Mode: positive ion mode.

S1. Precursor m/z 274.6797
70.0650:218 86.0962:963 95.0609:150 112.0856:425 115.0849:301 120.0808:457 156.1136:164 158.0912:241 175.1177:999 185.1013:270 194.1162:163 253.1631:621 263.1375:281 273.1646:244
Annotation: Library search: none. No formula scored well. Low-mass fragments fit 70.0650 C4H8N+. It comes off at 199 s.

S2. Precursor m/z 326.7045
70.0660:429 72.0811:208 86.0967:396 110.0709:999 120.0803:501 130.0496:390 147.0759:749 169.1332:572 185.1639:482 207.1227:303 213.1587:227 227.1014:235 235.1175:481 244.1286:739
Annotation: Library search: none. No formula scored well. Low-mass fragments fit 86.0967 C5H12N+, 72.0811 C4H10N+, 70.0660 C4H8N+. It comes off at 188 s.

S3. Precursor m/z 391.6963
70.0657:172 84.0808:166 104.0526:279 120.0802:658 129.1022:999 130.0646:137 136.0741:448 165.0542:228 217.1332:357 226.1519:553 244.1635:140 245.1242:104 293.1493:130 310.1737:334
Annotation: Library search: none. No formula scored well. Low-mass fragments fit 84.0808 C5H10N+, 70.0657 C4H8N+. It comes off at 198 s.

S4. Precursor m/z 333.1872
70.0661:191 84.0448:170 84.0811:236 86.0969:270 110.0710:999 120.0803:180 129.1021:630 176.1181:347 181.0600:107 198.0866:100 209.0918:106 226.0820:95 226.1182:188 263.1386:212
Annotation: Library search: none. No formula scored well. Low-mass fragments fit 86.0969 C5H12N+, 84.0811 C5H10N+, 84.0448 C4H6NO+, 70.0661 C4H8N+. It comes off at 184 s.

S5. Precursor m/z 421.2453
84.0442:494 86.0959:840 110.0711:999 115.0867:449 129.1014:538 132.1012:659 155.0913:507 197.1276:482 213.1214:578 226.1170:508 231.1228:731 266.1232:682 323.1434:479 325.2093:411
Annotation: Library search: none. No formula scored well. Low-mass fragments fit 115.0867 C5H11N2O+, 86.0959 C5H12N+. It comes off at 193 s.

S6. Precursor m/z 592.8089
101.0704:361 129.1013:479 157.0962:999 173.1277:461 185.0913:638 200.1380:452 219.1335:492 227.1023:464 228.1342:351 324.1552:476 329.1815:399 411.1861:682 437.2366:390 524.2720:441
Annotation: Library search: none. No formula scored well. Low-mass fragments fit 101.0704 C4H9N2O+. It comes off at 191 s.

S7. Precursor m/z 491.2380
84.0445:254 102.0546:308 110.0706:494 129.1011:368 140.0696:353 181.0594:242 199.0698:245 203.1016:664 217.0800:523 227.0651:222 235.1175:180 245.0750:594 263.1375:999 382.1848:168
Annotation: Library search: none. No formula scored well. Low-mass fragments fit 102.0546 C4H8NO2+. It comes off at 199 s.

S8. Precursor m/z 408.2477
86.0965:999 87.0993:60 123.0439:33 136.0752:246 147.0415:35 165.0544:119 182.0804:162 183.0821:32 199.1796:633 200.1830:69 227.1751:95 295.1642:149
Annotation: Tentatively Ile-Ile-Tyr, CCC(C)C(N)C(=O)NC(C(=O)NC(Cc1ccc(O)cc1)C(=O)O)C(C)CC or a related isomer (C21H33N3O5, [M+H]+). Likely class: Polypeptides. A better scan would help confirm this. It comes off at 190 s.
Possible structures for C21H33N3O5 [M+H]+ (probability): 0.13 Ile-Ile-Tyr, CCC(C)C(N)C(=O)NC(C(=O)NC(Cc1ccc(O)cc1)C(=O)O)C(C)CC; 0.07 Ile-Leu-Tyr, CCC(C)C(N)C(=O)NC(CC(C)C)C(=O)NC(Cc1ccc(O)cc1)C(=O)O; 0.06 Leu-Leu-Tyr, CC(C)CC(N)C(=O)NC(CC(C)C)C(=O)NC(Cc1ccc(O)cc1)C(=O)O; 0.05 Leu-Ile-Tyr, CCC(C)C(NC(=O)C(N)CC(C)C)C(=O)NC(Cc1ccc(O)cc1)C(=O)O; 0.69 other
Peak formulas, by exact mass: 86.0965: C5H12N+; 136.0752: C8H10NO+; 165.0544: C9H9O3+; 182.0804: C9H12NO3+; 199.1796: C11H23N2O+; 227.1751: C12H23N2O2+; 295.1642: C15H23N2O4+

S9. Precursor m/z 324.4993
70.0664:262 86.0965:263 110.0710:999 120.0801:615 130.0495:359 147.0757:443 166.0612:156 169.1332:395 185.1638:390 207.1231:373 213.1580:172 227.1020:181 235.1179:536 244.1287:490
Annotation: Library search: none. No formula scored well. Low-mass fragments fit 86.0965 C5H12N+, 70.0664 C4H8N+. It comes off at 186 s.

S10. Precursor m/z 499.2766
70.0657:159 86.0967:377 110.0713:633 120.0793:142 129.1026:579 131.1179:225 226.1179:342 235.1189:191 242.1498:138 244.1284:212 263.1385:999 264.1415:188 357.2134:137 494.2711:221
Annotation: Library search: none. No formula scored well. Low-mass fragments fit 86.0967 C5H12N+, 70.0657 C4H8N+. It comes off at 185 s.

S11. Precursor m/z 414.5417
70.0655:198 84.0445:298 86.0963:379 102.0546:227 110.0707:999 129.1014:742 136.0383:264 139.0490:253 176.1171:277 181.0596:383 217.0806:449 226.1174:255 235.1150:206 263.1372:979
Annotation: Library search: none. No formula scored well. Low-mass fragments fit 102.0546 C4H8NO2+, 86.0963 C5H12N+, 70.0655 C4H8N+. It comes off at 199 s.

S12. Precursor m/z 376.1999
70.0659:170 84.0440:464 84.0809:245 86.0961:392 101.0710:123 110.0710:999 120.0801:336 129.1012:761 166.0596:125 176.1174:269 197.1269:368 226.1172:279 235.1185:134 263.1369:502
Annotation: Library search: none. No formula scored well. Low-mass fragments fit 101.0710 C4H9N2O+, 86.0961 C5H12N+, 84.0809 C5H10N+, 70.0659 C4H8N+. It comes off at 192 s.

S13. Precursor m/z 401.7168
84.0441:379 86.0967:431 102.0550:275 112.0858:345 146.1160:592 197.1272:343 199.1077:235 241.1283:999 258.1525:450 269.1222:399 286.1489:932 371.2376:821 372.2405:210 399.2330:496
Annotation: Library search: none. No formula scored well. Low-mass fragments fit 102.0550 C4H8NO2+, 86.0967 C5H12N+. It comes off at 196 s.

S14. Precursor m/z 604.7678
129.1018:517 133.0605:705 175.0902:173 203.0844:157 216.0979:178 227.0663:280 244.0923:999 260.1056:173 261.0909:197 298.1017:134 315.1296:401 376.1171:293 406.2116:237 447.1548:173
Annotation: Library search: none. No formula scored well. It comes off at 183 s.

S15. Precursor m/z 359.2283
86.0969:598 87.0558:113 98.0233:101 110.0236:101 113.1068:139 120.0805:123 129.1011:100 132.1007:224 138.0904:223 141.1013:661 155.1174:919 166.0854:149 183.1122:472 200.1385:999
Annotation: Ion C16H31N4O5+, likely [M+H]+ of C16H30N4O5; structure open. Likely class: Polypeptides. It comes off at 186 s.
Possible structures for C16H30N4O5 [M+H]+ (probability): 0.30 Asn-Leu-Leu, CC(C)CC(NC(=O)C(CC(C)C)NC(=O)C(N)CC(N)=O)C(=O)O; 0.70 other
Peak formulas, by exact mass: 86.0969: C5H12N+; 87.0558: C3H7N2O+; 98.0233: C4H4NO2+; 110.0236: C5H4NO2+; 113.1068: C6H13N2+; 132.1007: C6H14NO2+; 138.0904: C8H12NO+; 141.1013: C7H13N2O+; 155.1174: C8H15N2O+; 166.0854: C9H12NO2+; 183.1122: C9H15N2O2+; 200.1385: C9H18N3O2+

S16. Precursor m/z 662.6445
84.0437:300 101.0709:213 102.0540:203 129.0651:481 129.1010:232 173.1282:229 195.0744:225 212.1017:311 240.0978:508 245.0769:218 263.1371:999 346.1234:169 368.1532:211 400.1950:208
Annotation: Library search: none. No formula scored well. Low-mass fragments fit 102.0540 C4H8NO2+, 101.0709 C4H9N2O+. It comes off at 201 s.

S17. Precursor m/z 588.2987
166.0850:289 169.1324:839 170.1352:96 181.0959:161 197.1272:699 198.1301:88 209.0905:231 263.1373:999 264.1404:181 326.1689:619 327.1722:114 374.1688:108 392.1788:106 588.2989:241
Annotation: Tentatively CC(C)C(NC(=O)C1CCCN1)C(=O)NC(CCC(=O)O)C(=O)N1CCCC1C(=O)NC(Cc1ccccc1)C(=O)O or a related isomer (C29H41N5O8, [M+H]+). A better scan would help confirm this. It comes off at 196 s.
Possible structures for C29H41N5O8 [M+H]+ (probability): 0.69 CC(C)C(NC(=O)C1CCCN1)C(=O)NC(CCC(=O)O)C(=O)N1CCCC1C(=O)NC(Cc1ccccc1)C(=O)O; 0.31 other
Peak formulas, by exact mass: 166.0850: C9H12NO2+; 169.1324: C9H17N2O+; 181.0959: C9H13N2O2+; 197.1272: C10H17N2O2+; 209.0905: C10H13N2O3+; 588.2989: C29H42N5O8+ precursor

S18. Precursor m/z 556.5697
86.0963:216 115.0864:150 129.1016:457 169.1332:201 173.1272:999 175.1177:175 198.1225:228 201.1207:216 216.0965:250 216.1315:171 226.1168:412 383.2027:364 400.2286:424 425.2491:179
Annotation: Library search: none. No formula scored well. Low-mass fragments fit 115.0864 C5H11N2O+, 86.0963 C5H12N+. It comes off at 194 s.

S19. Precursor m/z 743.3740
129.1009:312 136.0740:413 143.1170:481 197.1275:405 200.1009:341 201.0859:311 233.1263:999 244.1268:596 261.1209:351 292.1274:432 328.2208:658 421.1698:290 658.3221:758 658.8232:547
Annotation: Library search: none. No formula scored well. It comes off at 198 s.

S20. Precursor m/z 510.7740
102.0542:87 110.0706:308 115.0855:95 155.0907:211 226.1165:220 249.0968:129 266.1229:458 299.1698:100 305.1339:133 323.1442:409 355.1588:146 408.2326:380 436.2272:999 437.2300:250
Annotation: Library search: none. No formula scored well. Low-mass fragments fit 115.0855 C5H11N2O+, 102.0542 C4H8NO2+. It comes off at 197 s.

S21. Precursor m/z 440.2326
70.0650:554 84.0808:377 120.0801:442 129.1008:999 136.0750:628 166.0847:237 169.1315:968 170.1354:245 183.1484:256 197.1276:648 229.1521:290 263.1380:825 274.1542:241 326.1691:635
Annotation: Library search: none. No formula scored well. Low-mass fragments fit 84.0808 C5H10N+, 70.0650 C4H8N+. It comes off at 201 s.

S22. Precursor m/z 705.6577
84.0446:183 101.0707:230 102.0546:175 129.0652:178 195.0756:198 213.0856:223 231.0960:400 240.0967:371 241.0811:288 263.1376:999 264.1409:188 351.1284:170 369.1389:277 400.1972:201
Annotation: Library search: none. No formula scored well. Low-mass fragments fit 102.0546 C4H8NO2+, 101.0707 C4H9N2O+, 84.0446 C4H6NO+. It comes off at 201 s.

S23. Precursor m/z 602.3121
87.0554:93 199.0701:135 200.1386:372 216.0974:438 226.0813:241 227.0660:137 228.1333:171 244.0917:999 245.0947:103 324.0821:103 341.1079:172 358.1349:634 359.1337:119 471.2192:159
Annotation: Tentatively CC(C)CC(NC(=O)C(CC(C)C)NC(=O)C(CC(N)=O)NC(=O)C(CCC(=O)O)NC(=O)C(N)CC(N)=O)C(=O)O or a related isomer (C25H43N7O10, [M+H]+). It comes off at 189 s.
Possible structures for C25H43N7O10 [M+H]+ (probability): 0.18 CC(C)CC(NC(=O)C(CC(C)C)NC(=O)C(CC(N)=O)NC(=O)C(CCC(=O)O)NC(=O)C(N)CC(N)=O)C(=O)O; 0.03 CCC(C)C(NC(=O)C(CC(N)=O)NC(=O)C(CCC(=O)O)NC(=O)C(N)CC(N)=O)C(=O)NC(CC(C)C)C(=O)O (in silico); 0.79 other
Peak formulas, by exact mass: 87.0554: C3H7N2O+; 200.1386: C9H18N3O2+; 228.1333: C10H18N3O3+

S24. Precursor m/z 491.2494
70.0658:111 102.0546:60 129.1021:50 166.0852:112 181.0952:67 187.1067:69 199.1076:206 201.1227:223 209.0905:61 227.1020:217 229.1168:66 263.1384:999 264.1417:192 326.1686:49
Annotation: Ion C24H35N4O7+, likely [M+H]+ of C24H34N4O7; structure open. A better scan would help confirm this. It comes off at 186 s.
Peak formulas, by exact mass: 70.0658: C4H8N+; 102.0546: C4H8NO2+; 166.0852: C9H12NO2+; 181.0952: C9H13N2O2+; 187.1067: C8H15N2O3+; 199.1076: C9H15N2O3+; 201.1227: C9H17N2O3+; 209.0905: C10H13N2O3+; 227.1020: C10H15N2O4+; 229.1168: C10H17N2O4+; 263.1384: C14H19N2O3+; 326.1686: C15H24N3O5+

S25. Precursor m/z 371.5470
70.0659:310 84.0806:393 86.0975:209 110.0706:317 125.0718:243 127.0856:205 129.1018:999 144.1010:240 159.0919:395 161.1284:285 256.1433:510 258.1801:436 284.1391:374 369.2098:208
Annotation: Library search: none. No formula scored well. Low-mass fragments fit 86.0975 C5H12N+, 84.0806 C5H10N+, 70.0659 C4H8N+. It comes off at 190 s.

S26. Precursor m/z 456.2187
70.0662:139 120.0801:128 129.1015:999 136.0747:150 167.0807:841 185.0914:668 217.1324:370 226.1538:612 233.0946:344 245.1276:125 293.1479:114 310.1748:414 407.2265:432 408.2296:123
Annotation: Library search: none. Ranked ion formulas (unconfirmed): C17H34N3O11+, score 0.16. Low-mass fragments fit 70.0662 C4H8N+. It comes off at 202 s.

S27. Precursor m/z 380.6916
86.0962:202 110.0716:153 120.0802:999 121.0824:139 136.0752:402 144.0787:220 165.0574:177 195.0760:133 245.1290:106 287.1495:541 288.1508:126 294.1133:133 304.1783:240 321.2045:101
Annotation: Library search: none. No formula scored well. Low-mass fragments fit 86.0962 C5H12N+. It comes off at 186 s.

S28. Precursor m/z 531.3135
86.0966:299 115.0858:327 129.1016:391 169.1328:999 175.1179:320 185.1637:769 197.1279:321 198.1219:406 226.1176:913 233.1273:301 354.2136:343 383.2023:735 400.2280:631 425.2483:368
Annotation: Best ion formula, uncertain: C23H43N6O8+. The call may need more than this one scan. It comes off at 191 s.
Peak formulas, by exact mass: 86.0966: C5H12N+; 115.0858: C5H11N2O+; 169.1328: C9H17N2O+; 175.1179: C6H15N4O2+; 185.1637: C10H21N2O+; 197.1279: C10H17N2O2+; 226.1176: C10H16N3O3+; 233.1273: C13H17N2O2+; 425.2483: C19H33N6O5+

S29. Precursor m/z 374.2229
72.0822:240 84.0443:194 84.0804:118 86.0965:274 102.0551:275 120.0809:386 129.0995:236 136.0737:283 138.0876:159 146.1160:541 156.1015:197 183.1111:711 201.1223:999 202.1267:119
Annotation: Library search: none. No formula scored well. Low-mass fragments fit 102.0551 C4H8NO2+, 86.0965 C5H12N+, 84.0804 C5H10N+, 72.0822 C4H10N+. It comes off at 196 s.

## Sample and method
Organism: Mus musculus
Acquired on: impact
Method: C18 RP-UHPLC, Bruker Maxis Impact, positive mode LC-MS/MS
